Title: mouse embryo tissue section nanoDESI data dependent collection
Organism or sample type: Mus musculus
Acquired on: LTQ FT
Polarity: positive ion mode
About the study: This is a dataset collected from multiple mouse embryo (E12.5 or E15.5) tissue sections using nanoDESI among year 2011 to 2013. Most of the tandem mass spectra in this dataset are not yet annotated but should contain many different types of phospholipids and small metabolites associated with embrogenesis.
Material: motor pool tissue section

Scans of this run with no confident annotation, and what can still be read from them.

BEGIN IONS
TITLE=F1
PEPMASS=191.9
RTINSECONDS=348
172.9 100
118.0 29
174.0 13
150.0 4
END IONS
Likely inorganic or metal-containing ion.

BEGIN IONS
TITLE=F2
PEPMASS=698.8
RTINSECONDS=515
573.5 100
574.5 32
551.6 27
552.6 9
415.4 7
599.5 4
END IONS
Likely inorganic or metal-containing ion.

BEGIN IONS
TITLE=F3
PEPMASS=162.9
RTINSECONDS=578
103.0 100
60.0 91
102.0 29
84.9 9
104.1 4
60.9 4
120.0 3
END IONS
Likely inorganic or metal-containing ion.

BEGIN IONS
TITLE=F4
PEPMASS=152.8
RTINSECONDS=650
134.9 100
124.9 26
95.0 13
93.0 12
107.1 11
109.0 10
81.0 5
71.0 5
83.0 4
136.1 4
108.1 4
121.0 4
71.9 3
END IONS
Likely inorganic or metal-containing ion.
